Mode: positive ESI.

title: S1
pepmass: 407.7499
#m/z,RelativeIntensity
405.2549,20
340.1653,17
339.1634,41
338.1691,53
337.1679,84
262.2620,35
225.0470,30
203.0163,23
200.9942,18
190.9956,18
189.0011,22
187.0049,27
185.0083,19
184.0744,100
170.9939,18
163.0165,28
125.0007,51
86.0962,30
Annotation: Low-mass fragments fit 86.0962 C5H12N+. Observed at 11.7 min.

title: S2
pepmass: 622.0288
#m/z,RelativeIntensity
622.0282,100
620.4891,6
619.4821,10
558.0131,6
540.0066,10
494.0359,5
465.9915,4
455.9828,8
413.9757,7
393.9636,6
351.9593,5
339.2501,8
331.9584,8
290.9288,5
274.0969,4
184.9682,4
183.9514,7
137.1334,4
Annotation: Mass differences fit CH2O2 + H2O to 558.0131. Low-mass fragments fit 137.1334 C10H17+. Observed at 11.8 min.

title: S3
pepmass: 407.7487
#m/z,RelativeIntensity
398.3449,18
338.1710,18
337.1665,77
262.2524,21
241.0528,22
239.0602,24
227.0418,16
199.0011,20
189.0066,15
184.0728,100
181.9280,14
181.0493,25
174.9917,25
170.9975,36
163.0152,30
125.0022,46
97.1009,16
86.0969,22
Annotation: Low-mass fragments fit 97.1009 C7H13+, 86.0969 C5H12N+. Observed at 11.8 min.

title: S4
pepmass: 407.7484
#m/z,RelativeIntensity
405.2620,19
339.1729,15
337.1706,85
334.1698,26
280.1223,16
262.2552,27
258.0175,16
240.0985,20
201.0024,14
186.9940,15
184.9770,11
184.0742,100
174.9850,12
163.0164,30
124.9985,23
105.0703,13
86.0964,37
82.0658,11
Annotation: Low-mass fragments fit 105.0703 C8H9+, 86.0964 C5H12N+, 82.0658 C5H8N+. Observed at 11.8 min.

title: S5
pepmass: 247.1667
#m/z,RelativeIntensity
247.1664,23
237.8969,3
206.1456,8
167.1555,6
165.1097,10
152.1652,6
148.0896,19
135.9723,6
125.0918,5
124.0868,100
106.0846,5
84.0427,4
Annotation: Composition C12H19N6+; not identified further. A better scan would help confirm this. Estimated probability 0.97. Observed at 11.8 min.
Peaks: 247.1664 C12H19N6+ precursor; 124.0868 C6H10N3+

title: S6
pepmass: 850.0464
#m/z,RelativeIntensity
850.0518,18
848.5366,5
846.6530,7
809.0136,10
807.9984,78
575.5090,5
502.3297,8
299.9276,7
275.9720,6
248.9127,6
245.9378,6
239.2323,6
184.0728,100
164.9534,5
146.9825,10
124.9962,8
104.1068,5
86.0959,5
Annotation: Mass differences fit C3H6 to 807.9984. Low-mass fragments fit 86.0959 C5H12N+. Observed at 11.8 min.

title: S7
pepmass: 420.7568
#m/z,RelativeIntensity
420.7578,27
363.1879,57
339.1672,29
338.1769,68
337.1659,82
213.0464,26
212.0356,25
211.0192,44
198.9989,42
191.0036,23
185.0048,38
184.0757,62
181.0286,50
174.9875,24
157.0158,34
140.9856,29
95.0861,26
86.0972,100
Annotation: Low-mass fragments fit 95.0861 C7H11+, 86.0972 C5H12N+. Observed at 11.9 min.

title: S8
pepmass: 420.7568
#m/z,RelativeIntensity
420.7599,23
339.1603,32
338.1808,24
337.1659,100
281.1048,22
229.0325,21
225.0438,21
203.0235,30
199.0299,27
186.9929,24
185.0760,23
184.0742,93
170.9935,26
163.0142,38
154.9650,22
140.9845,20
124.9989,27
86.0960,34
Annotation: Low-mass fragments fit 86.0960 C5H12N+. Observed at 11.9 min.

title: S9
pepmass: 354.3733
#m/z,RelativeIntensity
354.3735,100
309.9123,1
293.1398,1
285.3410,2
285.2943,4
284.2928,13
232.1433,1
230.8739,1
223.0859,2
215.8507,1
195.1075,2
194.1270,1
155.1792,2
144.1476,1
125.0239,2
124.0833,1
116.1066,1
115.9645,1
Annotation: Composition C23H48NO+; not identified further. Observed at 12.0 min.

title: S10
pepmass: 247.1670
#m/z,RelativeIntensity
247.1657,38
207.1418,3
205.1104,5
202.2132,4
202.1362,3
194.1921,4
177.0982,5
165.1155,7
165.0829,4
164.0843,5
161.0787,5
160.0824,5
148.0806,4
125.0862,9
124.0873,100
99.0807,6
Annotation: Composition C12H19N6+; not identified further. A better scan would help confirm this. Estimated probability 0.97. Observed at 12.0 min.
Peaks: 247.1657 C12H19N6+ precursor; 124.0873 C6H10N3+

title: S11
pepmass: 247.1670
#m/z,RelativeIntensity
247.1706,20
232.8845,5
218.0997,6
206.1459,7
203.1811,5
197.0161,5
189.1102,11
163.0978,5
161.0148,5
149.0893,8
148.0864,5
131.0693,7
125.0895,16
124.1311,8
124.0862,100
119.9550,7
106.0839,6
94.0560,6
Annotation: Composition C12H19N6+; not identified further. A better scan would help confirm this. Estimated probability 0.97. Observed at 12.0 min.
Peaks: 163.0978 C8H11N4+; 148.0864 C8H10N3+; 124.0862 C6H10N3+

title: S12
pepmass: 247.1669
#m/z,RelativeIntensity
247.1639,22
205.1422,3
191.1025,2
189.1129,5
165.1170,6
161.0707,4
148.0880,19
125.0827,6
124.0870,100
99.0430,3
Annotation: Composition C12H19N6+; not identified further. A better scan would help confirm this. Estimated probability 0.97. Observed at 12.0 min.
Peaks: 247.1639 C12H19N6+ precursor; 189.1129 C10H13N4+; 148.0880 C8H10N3+; 125.0827 C5H9N4+; 124.0870 C6H10N3+

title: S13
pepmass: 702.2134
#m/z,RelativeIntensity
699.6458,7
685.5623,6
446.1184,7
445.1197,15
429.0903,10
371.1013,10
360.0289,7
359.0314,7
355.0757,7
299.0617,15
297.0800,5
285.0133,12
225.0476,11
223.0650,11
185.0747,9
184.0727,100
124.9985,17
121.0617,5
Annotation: Reads as siloxane background ion. A better scan would help confirm this. Estimated probability 0.93. Observed at 12.0 min.

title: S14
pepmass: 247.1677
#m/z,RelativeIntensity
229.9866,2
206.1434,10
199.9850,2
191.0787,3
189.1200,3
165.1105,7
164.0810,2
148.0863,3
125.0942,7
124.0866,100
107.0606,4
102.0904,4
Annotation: Tentative composition C12H19N6+. Estimated probability 0.74. Observed at 12.1 min.
Peaks: 124.0866 C6H10N3+; 107.0606 C6H7N2+

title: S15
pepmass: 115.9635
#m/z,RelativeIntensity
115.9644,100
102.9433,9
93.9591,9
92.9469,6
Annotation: Reads as inorganic or metal-containing ion. A better scan would help confirm this. Estimated probability 0.77. Observed at 12.1 min.

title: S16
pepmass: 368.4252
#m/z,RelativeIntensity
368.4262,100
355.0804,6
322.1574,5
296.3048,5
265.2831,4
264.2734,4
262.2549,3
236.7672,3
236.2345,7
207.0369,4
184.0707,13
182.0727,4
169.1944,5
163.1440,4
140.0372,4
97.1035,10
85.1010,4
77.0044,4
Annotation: Low-mass fragments fit 163.1440 C7H19N2O2+, 85.1010 C6H13+. Observed at 12.1 min.

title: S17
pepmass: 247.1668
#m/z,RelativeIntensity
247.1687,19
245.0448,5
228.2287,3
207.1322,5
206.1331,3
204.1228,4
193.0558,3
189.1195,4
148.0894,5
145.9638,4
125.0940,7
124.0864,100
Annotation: Tentative composition C12H19N6+. A better scan would help confirm this. Estimated probability 0.90. Observed at 12.2 min.
Peaks: 247.1687 C12H19N6+ precursor; 124.0864 C6H10N3+

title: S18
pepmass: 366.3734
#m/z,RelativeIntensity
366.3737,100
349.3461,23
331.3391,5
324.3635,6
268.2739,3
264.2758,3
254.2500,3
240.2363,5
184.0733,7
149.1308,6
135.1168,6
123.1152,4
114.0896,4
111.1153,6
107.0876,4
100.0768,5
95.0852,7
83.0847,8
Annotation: Mass differences fit NH3 to 349.3461, C2H2O to 324.3635. Low-mass fragments fit 135.1168 C10H15+, 95.0852 C7H11+. Observed at 12.3 min.

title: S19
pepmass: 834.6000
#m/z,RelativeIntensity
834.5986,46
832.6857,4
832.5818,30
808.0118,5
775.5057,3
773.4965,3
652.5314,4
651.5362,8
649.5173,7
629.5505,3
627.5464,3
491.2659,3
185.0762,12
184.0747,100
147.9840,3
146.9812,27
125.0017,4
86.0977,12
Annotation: Composition C48H85NO8P+; not identified further. A better scan would help confirm this. Observed at 12.3 min.

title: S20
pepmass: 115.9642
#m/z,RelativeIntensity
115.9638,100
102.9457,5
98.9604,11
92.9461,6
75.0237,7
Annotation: Reads as inorganic or metal-containing ion. Estimated probability 0.65. Observed at 12.4 min.

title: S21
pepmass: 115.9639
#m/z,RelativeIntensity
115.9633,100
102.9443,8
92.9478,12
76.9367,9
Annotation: Reads as inorganic or metal-containing ion. A better scan would help confirm this. Estimated probability 0.78. Observed at 12.4 min.

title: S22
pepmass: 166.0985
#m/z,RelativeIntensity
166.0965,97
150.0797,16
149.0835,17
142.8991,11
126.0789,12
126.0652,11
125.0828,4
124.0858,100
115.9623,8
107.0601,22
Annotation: Tentative composition C8H12N3O+. A better scan would help confirm this. Observed at 12.4 min.

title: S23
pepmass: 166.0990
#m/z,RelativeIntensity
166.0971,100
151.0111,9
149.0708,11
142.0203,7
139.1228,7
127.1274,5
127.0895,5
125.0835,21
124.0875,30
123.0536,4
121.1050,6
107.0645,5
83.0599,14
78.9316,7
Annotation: Mass differences fit C2H2O to 124.0875. Observed at 12.5 min.

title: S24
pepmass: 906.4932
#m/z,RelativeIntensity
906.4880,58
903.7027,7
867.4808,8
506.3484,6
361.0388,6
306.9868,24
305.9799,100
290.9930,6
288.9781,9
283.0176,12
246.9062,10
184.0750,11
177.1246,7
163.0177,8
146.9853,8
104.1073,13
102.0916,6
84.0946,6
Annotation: Low-mass fragments fit 104.1073 C5H14NO+, 102.0916 C5H12NO+. Observed at 12.5 min.

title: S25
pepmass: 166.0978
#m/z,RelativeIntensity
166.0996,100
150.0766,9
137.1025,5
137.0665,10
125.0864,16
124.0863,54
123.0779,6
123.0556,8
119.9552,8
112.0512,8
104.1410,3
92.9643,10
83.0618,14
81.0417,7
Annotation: Mass differences fit C2H2O to 124.0863. Low-mass fragments fit 124.0863 C6H10N3+, 123.0556 C6H7N2O+. Observed at 12.5 min.

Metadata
Acquired on: maXis 4G
Run type: blank
Dataset: Nobel twin study blood plasma
Keywords: blood, serum, twins, NAFLD, Cirrhosis
